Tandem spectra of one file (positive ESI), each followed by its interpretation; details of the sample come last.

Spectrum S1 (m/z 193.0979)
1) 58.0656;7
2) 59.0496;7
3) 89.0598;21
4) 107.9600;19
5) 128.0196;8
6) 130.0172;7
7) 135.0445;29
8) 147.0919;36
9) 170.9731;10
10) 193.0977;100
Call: Main product ions: 147.0919 C9H11N2+, 135.0445 C8H7O2+. Ion C10H13N2O2+, likely [M+H]+ of C10H12N2O2; structure open. Retention 2.3 min.

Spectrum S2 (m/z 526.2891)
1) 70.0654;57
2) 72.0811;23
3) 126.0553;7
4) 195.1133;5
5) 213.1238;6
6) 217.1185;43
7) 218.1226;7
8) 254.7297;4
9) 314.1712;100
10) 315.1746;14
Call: Fragment formulas: 314.1712 C14H24N3O5+, 217.1185 C9H17N2O4+, 72.0811 C4H10N+, 70.0654 C4H8N+. Tentative composition C24H40N5O8+. Retention 2.3 min.

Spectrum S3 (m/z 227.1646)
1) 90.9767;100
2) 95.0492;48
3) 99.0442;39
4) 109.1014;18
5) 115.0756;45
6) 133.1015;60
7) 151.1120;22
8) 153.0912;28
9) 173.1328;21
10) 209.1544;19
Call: Fragment formulas: 153.0912 C9H13O2+, 151.1120 C10H15O+, 133.1015 C10H13+, 115.0756 C6H11O2+, 99.0442 C5H7O2+, 95.0492 C6H7O+. Ion C13H23O3+, likely [M+H]+ of C13H22O3; structure open. Retention 2.3 min.

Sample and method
Sample origin: Homo sapiens
Instrument: Q Exactive
Preparation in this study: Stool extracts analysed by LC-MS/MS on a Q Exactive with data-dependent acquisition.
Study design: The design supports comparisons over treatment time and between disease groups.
Time: week 4
Clinical group: Crohn's disease
Material: feces
Dataset: Untargeted Metabolomics Samples UCSD
Tags: untargeted metabolomics, LCMS
